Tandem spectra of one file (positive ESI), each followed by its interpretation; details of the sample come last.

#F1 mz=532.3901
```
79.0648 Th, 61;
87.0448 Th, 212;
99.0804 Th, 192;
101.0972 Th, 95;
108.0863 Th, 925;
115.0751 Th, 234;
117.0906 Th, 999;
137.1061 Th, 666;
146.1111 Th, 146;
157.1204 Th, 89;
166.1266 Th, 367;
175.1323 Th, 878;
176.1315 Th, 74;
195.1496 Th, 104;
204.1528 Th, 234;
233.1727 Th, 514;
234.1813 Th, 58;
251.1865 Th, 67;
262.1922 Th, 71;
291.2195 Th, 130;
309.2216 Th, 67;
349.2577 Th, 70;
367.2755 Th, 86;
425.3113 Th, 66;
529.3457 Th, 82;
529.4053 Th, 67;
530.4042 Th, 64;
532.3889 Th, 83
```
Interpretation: Fragments with one fitting formula: 117.0906 C6H13O2+, 115.0751 C6H11O2+, 99.0804 C6H11O+. No confident formula. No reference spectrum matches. Retention time: 411 s.

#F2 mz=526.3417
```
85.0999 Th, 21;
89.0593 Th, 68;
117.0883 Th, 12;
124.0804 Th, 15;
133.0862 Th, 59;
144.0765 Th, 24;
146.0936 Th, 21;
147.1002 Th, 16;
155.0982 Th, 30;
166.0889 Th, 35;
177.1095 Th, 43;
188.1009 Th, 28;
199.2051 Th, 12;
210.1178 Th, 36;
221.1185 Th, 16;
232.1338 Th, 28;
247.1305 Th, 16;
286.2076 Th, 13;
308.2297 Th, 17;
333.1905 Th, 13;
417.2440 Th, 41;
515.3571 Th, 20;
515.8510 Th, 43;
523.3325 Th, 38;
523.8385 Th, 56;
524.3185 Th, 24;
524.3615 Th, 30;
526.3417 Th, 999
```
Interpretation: Fragments with one fitting formula: 144.0765 C5H10N3O2+, 133.0862 C6H13O3+, 89.0593 C4H9O2+. No confident formula. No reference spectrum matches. Retention time: 413 s.

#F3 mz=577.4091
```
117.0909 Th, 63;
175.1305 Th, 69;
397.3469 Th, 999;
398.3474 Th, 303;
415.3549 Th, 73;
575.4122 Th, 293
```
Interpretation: Ion C34H57O7+, likely [M+H]+ of C34H56O7; structure open. A better scan would help confirm this. Confidence 0.70. Retention time: 408 s.
Fragment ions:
117.0909 C6H13O2+
397.3469 C28H45O+
415.3549 C28H47O2+
Structure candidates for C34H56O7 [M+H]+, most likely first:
CC(C)C(C)CCC(C)C1CCC2C3CC=C4CC(OC5OC(CO)C(O)C(O)C5O)CCC4(C)C3C(=O)CC12C (0.09)
CC1CCC2(CC3CC4C5CCC6CC(OC7OC(CO)C(O)C(O)C7O)CCC6(C)C5CCC4(C)C3C2C)OC1 (0.06)
CC(=O)OCC12CCC3C(CC(OC(C)=O)C4(O)CC(OC(C)=O)CCC34C)C1CCC2C(C)CCC(C)C(C)C (0.03)
other (0.82)

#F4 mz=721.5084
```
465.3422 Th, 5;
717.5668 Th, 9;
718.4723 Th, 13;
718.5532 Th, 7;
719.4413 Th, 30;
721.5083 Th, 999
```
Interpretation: Ion formula probably C36H74NaO12+. This ion alone may not settle the call. Retention time: 413 s.

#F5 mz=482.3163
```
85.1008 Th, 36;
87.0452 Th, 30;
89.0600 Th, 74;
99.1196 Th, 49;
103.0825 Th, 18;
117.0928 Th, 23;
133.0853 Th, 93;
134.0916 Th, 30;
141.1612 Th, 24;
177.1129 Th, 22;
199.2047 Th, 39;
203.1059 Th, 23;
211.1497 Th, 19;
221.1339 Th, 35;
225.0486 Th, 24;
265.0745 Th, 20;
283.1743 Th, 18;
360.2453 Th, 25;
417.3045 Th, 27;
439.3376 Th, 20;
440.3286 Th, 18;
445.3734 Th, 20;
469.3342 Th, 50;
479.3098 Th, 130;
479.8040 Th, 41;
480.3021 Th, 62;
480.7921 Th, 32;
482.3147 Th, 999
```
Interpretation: Fragments with one fitting formula: 89.0600 C4H9O2+, 85.1008 C6H13+. No confident formula. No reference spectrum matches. Retention time: 408 s.

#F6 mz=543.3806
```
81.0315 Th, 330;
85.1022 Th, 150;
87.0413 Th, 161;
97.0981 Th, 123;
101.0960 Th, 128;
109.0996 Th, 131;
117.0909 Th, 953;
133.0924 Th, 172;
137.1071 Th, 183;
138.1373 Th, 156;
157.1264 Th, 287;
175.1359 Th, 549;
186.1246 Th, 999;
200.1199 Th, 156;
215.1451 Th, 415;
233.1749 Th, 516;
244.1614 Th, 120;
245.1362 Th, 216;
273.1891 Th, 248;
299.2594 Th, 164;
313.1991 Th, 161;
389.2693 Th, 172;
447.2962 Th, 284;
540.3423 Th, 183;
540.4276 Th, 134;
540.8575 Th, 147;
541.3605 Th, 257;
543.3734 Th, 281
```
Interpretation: Fragments with one fitting formula: 137.1071 C8H13N2+, 117.0909 C6H13O2+, 101.0960 C6H13O+. No confident formula. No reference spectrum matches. Retention time: 409 s.

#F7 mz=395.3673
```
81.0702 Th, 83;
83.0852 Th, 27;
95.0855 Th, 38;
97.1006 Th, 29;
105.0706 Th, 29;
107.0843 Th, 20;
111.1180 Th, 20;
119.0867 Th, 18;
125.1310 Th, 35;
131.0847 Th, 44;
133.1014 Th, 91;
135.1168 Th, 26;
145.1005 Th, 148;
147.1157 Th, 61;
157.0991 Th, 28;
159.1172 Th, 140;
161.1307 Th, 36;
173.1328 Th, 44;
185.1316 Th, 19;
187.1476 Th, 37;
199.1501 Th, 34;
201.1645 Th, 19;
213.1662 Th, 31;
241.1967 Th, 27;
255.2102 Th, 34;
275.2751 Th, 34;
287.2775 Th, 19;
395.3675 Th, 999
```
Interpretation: Ion formula probably C29H47+. Class: Steroids and steroid derivatives. Confidence 0.88. Retention time: 413 s.
Fragment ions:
81.0702 C6H9+
83.0852 C6H11+
95.0855 C7H11+
97.1006 C7H13+
105.0706 C8H9+
131.0847 C10H11+
133.1014 C10H13+
135.1168 C10H15+
145.1005 C11H13+
147.1157 C11H15+
159.1172 C12H15+
173.1328 C13H17+
185.1316 C14H17+
187.1476 C14H19+
255.2102 C19H27+
395.3675 C29H47+ precursor
Structure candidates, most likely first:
Ikshusterol, CCC(CCC(C)C1CCC2C3C(O)C=C4CC(O)CCC4(C)C3CCC12C)C(C)C as [M+H-2H2O]+ (0.19)
Stigmast-4-ene-3,6-diol, CCC(CCC(C)C1CCC2C3CC(O)C4=CC(O)CCC4(C)C3CCC12C)C(C)C as [M+H-2H2O]+ (0.04)
CCC(CCC(C)C1CCC2C3C=CC4=CC=CCC4(C)C3CCC12C)C(C)C as [M+H]+ (0.04)
other (0.73)

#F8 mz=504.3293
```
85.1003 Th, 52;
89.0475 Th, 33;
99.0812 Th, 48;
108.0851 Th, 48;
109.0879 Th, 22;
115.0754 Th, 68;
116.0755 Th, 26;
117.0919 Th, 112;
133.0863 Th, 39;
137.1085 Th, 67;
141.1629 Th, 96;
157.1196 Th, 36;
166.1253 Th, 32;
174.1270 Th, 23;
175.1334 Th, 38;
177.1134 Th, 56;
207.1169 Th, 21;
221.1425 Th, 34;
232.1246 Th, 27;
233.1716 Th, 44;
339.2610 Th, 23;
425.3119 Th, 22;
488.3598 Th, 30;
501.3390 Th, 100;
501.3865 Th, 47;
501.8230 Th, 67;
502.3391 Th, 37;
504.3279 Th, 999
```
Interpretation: Fragments with one fitting formula: 174.1270 C12H16N+, 141.1629 C10H21+, 133.0863 C6H13O3+, 115.0754 C6H11O2+, 85.1003 C6H13+. No confident formula. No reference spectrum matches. Retention time: 407 s.

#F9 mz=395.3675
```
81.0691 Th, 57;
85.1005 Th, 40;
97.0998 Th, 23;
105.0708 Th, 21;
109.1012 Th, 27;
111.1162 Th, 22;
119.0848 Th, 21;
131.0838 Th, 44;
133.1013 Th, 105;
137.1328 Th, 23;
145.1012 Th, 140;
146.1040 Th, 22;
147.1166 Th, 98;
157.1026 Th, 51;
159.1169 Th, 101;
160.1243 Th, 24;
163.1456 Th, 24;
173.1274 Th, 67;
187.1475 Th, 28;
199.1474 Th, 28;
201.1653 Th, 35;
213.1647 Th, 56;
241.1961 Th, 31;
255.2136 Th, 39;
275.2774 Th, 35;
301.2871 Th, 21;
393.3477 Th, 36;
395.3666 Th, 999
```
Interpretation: Ion formula probably C29H47+. Class: Steroids and steroid derivatives. Confidence 0.88. Retention time: 410 s.
Fragment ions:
81.0691 C6H9+
85.1005 C6H13+
109.1012 C8H13+
111.1162 C8H15+
119.0848 C9H11+
133.1013 C10H13+
137.1328 C10H17+
145.1012 C11H13+
147.1166 C11H15+
159.1169 C12H15+
160.1243 C12H16+•
187.1475 C14H19+
199.1474 C15H19+
301.2871 C22H37+ (loss of C7H10)
395.3666 C29H47+ precursor
Structure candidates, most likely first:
Ikshusterol, CCC(CCC(C)C1CCC2C3C(O)C=C4CC(O)CCC4(C)C3CCC12C)C(C)C as [M+H-2H2O]+ (0.19)
Stigmast-4-ene-3,6-diol, CCC(CCC(C)C1CCC2C3CC(O)C4=CC(O)CCC4(C)C3CCC12C)C(C)C as [M+H-2H2O]+ (0.04)
CCC(CCC(C)C1CCC2C3C=CC4=CC=CCC4(C)C3CCC12C)C(C)C as [M+H]+ (0.04)
other (0.73)

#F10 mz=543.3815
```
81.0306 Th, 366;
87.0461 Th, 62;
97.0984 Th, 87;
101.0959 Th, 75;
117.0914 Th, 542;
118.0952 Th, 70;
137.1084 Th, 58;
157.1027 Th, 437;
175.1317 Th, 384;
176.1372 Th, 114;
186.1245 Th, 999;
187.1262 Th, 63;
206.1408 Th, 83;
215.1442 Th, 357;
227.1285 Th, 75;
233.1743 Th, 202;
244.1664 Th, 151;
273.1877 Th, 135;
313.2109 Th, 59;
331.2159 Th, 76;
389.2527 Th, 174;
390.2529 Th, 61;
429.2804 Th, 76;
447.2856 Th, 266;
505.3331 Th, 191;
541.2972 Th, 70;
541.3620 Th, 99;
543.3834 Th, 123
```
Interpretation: Fragments with one fitting formula: 117.0914 C6H13O2+, 101.0959 C6H13O+. No confident formula. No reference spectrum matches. Retention time: 411 s.

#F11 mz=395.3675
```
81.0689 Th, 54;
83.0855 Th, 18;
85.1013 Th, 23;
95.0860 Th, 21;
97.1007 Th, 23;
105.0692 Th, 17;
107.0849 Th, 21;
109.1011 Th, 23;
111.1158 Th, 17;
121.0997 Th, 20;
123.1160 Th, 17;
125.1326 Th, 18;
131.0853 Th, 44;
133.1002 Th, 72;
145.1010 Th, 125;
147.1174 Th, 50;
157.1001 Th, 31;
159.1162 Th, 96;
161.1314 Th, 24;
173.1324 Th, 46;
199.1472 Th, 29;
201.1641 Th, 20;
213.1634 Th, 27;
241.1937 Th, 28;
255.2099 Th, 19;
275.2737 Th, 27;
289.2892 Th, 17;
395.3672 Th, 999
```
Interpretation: Ion formula probably C29H47+. Confidence 0.88. Retention time: 412 s.
Fragment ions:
81.0689 C6H9+
83.0855 C6H11+
85.1013 C6H13+
95.0860 C7H11+
97.1007 C7H13+
105.0692 C8H9+
107.0849 C8H11+
109.1011 C8H13+
111.1158 C8H15+
123.1160 C9H15+
125.1326 C9H17+
131.0853 C10H11+
133.1002 C10H13+
145.1010 C11H13+
147.1174 C11H15+
157.1001 C12H13+
159.1162 C12H15+
161.1314 C12H17+
173.1324 C13H17+
199.1472 C15H19+
201.1641 C15H21+
213.1634 C16H21+
241.1937 C18H25+
255.2099 C19H27+
275.2737 C20H35+
289.2892 C21H37+
395.3672 C29H47+ precursor
Structure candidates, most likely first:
Ikshusterol, CCC(CCC(C)C1CCC2C3C(O)C=C4CC(O)CCC4(C)C3CCC12C)C(C)C as [M+H-2H2O]+ (0.19)
Stigmast-4-ene-3,6-diol, CCC(CCC(C)C1CCC2C3CC(O)C4=CC(O)CCC4(C)C3CCC12C)C(C)C as [M+H-2H2O]+ (0.04)
CCC(CCC(C)C1CCC2C3C=CC4=CC=CCC4(C)C3CCC12C)C(C)C as [M+H]+ (0.04)
other (0.73)

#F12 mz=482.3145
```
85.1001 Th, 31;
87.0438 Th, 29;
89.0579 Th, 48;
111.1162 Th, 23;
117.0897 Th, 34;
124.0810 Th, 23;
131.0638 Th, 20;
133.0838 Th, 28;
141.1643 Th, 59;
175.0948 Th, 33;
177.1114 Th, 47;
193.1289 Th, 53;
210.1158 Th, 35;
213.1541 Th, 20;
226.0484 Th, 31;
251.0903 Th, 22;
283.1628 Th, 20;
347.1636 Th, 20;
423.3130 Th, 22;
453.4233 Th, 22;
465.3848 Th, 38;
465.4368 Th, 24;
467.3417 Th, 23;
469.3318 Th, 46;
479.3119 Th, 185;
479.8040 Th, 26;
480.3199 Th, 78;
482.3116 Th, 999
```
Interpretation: Fragments with one fitting formula: 141.1643 C10H21+, 111.1162 C8H15+, 87.0438 C4H7O2+. No confident formula. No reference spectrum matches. Retention time: 409 s.

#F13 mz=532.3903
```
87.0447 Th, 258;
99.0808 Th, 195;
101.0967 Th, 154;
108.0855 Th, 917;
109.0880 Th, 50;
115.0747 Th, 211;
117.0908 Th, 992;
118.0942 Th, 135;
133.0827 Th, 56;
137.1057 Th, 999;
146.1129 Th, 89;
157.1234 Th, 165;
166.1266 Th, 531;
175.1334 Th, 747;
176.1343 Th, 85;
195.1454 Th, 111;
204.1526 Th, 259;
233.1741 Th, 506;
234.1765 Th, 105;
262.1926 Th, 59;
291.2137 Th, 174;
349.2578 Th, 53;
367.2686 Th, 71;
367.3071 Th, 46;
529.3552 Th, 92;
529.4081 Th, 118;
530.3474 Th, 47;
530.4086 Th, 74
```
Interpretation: Fragments with one fitting formula: 117.0908 C6H13O2+, 99.0808 C6H11O+. No confident formula. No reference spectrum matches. Retention time: 412 s.

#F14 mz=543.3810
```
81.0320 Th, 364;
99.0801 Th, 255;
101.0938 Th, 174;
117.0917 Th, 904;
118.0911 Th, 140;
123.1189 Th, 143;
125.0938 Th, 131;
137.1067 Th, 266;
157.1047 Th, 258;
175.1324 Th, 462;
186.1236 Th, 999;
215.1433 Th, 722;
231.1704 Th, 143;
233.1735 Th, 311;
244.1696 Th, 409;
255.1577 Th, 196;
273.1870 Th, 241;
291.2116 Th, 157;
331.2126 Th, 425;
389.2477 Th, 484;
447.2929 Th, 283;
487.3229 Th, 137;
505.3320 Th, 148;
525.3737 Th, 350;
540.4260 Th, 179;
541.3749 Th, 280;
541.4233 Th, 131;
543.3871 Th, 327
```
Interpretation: Fragments with one fitting formula: 137.1067 C8H13N2+. No confident formula. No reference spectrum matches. Retention time: 410 s.

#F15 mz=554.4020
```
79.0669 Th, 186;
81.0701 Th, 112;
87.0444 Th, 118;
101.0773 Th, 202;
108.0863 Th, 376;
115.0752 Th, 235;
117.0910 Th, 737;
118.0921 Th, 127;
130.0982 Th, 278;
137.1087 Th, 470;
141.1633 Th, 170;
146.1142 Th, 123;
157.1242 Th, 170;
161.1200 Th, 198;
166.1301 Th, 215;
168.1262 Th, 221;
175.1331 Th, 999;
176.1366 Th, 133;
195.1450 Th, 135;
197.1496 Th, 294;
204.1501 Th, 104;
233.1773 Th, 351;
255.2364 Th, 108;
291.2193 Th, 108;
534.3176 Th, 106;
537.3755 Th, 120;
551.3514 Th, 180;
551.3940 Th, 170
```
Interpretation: Mass differences fit NH3 to 537.3755. Fragments with one fitting formula: 141.1633 C10H21+, 117.0910 C6H13O2+, 115.0752 C6H11O2+, 87.0444 C4H7O2+, 81.0701 C6H9+. No confident formula. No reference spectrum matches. Retention time: 407 s.

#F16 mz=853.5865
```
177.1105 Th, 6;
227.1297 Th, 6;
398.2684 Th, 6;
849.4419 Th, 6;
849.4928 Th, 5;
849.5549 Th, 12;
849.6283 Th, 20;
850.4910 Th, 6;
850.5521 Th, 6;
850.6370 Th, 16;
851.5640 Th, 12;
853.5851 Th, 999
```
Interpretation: Ion formula probably C42H86NaO15+. This ion alone may not settle the call. Retention time: 411 s.

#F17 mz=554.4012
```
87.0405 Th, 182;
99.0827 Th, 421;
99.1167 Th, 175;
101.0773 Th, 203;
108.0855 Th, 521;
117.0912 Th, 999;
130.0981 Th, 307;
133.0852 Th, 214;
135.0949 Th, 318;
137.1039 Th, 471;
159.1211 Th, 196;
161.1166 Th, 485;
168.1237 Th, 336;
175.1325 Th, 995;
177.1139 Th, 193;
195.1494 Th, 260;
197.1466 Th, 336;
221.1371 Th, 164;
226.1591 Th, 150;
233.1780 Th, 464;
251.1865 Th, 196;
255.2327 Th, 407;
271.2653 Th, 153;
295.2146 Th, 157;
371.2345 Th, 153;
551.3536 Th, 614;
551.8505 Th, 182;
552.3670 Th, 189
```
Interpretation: Fragments with one fitting formula: 168.1237 C7H14N5+, 117.0912 C6H13O2+, 99.1167 C7H15+. No confident formula. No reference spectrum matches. Retention time: 406 s.

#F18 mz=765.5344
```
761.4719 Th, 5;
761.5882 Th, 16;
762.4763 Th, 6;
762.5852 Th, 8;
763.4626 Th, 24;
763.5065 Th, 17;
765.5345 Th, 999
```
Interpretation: Ion formula probably C38H78NaO13+. This ion alone may not settle the call. Retention time: 413 s.

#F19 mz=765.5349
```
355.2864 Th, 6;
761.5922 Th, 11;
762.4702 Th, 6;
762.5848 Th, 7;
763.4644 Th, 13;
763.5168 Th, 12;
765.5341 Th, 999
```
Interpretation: Ion formula probably C38H78NaO13+. This ion alone may not settle the call. Retention time: 412 s.
